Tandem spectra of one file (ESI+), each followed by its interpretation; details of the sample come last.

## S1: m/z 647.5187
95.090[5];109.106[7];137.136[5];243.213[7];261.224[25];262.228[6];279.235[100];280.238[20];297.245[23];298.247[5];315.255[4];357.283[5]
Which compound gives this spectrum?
Tentative composition C36H71O9+. RT = 379 s.
Peak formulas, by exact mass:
  315.255 = C18H35O4+
  297.245 = C18H33O3+
  279.235 = C18H31O2+
  261.224 = C18H29O+
  243.213 = C18H27+

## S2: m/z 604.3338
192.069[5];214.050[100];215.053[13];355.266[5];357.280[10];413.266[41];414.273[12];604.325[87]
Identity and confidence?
Tentative composition C34H47NNaO7+. RT = 380 s.
Ranked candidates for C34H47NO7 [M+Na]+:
  CC(CCC(=O)O)C1CCC2C3C(O)CC4CC(OC(=O)CC5C(=O)Nc6ccccc65)CCC4(C)C3CC(O)C12C (in silico), p=0.23
  something else, p=0.77
Peak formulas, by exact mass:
  604.325 = C34H47NNaO7+ precursor
  413.266 = C24H38NaO4+ loss of C10H9NO3

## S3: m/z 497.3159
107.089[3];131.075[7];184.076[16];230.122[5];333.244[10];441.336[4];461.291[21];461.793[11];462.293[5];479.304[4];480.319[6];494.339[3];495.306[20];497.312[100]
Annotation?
Mass differences fit H2O to 479.304. No confident formula. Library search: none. RT = 384 s

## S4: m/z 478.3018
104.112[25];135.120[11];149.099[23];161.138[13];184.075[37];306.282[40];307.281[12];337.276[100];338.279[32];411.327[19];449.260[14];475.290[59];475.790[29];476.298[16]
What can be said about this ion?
No confident formula. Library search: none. RT = 387 s

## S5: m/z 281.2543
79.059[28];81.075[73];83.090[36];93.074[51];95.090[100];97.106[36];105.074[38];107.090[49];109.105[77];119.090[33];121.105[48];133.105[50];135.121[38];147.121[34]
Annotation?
No confident formula. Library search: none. RT = 409 s

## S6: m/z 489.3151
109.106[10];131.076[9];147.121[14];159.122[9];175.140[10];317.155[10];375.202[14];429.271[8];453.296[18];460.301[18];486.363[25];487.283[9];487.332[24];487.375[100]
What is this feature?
Mass differences fit 2 H2O to 453.296. No confident formula. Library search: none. RT = 414 s

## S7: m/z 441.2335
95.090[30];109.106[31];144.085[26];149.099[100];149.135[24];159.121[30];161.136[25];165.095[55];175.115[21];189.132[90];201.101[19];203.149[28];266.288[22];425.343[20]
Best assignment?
No confident formula. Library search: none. RT = 419 s

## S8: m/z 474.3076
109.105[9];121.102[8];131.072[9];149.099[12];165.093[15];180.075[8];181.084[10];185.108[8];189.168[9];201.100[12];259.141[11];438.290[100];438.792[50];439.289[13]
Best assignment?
Mass differences fit 2 H2O to 438.290. No confident formula. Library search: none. RT = 427 s

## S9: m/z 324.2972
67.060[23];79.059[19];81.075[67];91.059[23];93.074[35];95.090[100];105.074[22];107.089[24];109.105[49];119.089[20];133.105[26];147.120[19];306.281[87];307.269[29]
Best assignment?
Mass differences fit NH3 to 307.269. No confident formula. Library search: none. RT = 439 s

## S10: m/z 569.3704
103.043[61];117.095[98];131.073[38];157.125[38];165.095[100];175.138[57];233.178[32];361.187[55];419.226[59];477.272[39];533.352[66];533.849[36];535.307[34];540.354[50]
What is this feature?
Mass differences fit 2 H2O to 533.352. No confident formula. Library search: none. RT = 443 s

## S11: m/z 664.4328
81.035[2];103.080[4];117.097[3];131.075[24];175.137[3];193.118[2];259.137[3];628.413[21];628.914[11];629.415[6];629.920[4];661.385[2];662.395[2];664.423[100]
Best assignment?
Mass differences fit 2 H2O to 628.413. No confident formula. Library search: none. RT = 448 s

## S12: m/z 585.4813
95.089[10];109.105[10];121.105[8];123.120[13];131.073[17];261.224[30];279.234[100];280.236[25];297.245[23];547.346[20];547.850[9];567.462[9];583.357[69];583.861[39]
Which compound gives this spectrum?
Tentative composition C34H65O7+. This scan alone may not settle the call. Much of the strong signal is not assigned to this ion. RT = 452 s

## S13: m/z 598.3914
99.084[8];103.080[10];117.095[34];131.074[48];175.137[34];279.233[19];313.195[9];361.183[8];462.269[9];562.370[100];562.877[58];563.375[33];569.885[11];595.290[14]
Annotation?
Mass differences fit 2 H2O to 562.370. No confident formula. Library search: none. RT = 452 s

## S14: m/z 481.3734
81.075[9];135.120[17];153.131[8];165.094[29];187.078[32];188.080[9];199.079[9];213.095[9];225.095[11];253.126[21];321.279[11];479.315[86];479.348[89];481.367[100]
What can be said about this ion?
Likely siloxane background ion. This scan alone may not settle the call. RT = 486 s

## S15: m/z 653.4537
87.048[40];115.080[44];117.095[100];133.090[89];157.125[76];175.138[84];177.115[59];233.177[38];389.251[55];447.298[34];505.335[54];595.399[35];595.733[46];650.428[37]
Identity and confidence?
No confident formula. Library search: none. RT = 524 s

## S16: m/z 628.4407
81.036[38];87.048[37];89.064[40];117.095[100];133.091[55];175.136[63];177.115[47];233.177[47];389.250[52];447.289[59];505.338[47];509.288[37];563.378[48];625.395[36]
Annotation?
Likely siloxane background ion. This scan alone may not settle the call. RT = 540 s

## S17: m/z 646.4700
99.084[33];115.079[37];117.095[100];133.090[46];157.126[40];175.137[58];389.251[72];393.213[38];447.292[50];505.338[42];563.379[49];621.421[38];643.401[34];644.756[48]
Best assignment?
Tentative composition C31H68NO12+. This spectrum alone may not be enough to confirm it. Much of the strong signal is not assigned to this ion. RT = 552 s

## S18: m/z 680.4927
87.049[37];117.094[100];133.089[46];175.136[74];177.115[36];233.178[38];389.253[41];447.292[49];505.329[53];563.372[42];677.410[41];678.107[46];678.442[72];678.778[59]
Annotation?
No confident formula. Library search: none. RT = 561 s

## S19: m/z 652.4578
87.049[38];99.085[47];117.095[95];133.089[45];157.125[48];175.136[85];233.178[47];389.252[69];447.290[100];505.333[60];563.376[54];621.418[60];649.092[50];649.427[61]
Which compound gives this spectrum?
Mass differences fit CH5N to 621.418. No confident formula. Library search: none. RT = 565 s

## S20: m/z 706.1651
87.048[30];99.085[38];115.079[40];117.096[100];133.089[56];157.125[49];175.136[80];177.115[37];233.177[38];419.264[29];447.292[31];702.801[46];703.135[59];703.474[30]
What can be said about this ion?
No confident formula. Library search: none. RT = 582 s

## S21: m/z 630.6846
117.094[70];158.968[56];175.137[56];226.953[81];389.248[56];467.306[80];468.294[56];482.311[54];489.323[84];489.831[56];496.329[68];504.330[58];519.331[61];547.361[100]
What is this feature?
Likely inorganic or metal-containing ion. This scan alone may not settle the call. RT = 695 s

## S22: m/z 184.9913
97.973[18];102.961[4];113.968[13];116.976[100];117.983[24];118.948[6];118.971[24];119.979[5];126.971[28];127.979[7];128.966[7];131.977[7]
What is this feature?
Likely inorganic or metal-containing ion. RT = 746 s

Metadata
Source: Mus musculus
Acquired on: impact
Time: day 49 post-infection
Material: feces
Infection phase: post
Method: LC-MS C18 positive ESI, maXis Impact
Extract: 50% methanol
Health: Chagas disease (infected)
Latitude and longitude as deposited: 32.84 N, 117.26 W
Treatment: Trypanosoma cruzi infection (CL+Luc)
MassIVE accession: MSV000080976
